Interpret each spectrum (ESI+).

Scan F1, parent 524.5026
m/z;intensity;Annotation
252.2691;8;
264.2682;100;C18H34N+
265.2719;14;
282.2810;14;
488.4835;7;
506.4911;32;C33H64NO2+
507.4957;14;
Assignment: Tentatively the lipid Cer 33:1;O2 (C33H65NO3, [M+H]+). (p = 0.64). Elutes at 8.4 min.

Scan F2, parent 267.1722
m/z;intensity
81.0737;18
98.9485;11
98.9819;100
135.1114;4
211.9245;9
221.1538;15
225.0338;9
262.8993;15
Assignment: The ion is C12H28O4P+. This scan alone may not settle the call. Much of the strong signal is not assigned to this ion. Elutes at 11.6 min.

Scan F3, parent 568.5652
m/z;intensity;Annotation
95.0843;19;C7H11+
265.2512;53;C18H33O+
266.2848;24;
282.2750;17;
284.2935;71;C18H38NO+
285.3002;19;
302.3089;27;
550.5536;100;C36H72NO2+
551.5598;23;
568.5644;46;C36H74NO3+ precursor
Assignment: Likely the lipid Cer 36:0;O2 (C36H73NO3, [M+H]+). (p = 0.88). Elutes at 9.9 min.

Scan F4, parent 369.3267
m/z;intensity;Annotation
157.0712;4;
171.0943;5;
172.0969;9;
173.1062;12;C11H13N2+
174.1139;5;C11H14N2+•
186.1159;6;
187.1224;41;C12H15N2+
199.1237;6;
213.1397;4;
369.3276;100;C25H41N2+ precursor
Assignment: Tentative composition C25H41N2+. This scan alone may not settle the call. (p = 0.81). Elutes at 8.9 min.

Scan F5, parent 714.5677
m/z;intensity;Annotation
133.0988;7;
135.1187;12;
173.1320;8;C13H17+
187.1519;8;
339.2663;11;
340.2748;10;
414.3002;100;C26H40NO3+
415.3061;24;
573.4925;7;
711.5315;18;
Assignment: C44H76NO6+; most likely C44H75NO6 as [M+H]+. No structure assigned. Class: Steroids and steroid derivatives. This scan alone may not settle the call. (p = 0.88). Elutes at 8.5 min.
Chance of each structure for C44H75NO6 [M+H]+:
  CCCCCCCCC=CCCCCCCCC(=O)OC1CCC2(C)C(CCC3C2CC(O)C2(C)C(C(C)CCC(=O)NCC(=O)O)CCC32)C1 (in silico) 0.12
  none of these 0.88

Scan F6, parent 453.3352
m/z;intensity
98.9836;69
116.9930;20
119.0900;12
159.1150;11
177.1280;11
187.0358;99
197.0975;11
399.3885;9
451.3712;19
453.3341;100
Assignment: Tentative composition C30H45O3+. This scan alone may not settle the call. Much of the strong signal is not assigned to this ion. Elutes at 8.3 min.

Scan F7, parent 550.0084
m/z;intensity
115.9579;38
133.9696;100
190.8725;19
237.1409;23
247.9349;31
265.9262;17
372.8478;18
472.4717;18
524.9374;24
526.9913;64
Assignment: Reads as inorganic or metal-containing ion. (p = 0.65). Elutes at 11.3 min.

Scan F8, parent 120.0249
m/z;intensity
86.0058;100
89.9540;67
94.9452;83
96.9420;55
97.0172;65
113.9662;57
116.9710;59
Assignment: Reads as inorganic or metal-containing ion. (p = 0.65). Elutes at 12.7 min.

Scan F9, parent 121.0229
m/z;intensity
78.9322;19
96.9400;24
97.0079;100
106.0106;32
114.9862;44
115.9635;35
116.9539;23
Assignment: Reads as inorganic or metal-containing ion. (p = 0.65). Elutes at 12.8 min.

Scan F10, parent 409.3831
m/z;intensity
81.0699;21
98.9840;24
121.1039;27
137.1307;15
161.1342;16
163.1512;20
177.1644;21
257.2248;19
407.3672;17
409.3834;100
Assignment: Tentative composition C30H49+. This scan alone may not settle the call. Elutes at 8.4 min.

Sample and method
Species: Homo sapiens
Acquired on: maXis
Study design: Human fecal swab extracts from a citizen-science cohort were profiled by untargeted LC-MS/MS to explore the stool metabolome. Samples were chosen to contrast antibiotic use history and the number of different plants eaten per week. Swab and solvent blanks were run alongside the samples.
Material: feces (swab extract)
Extract: 90% ethanol
Study: AMG 500 09202016
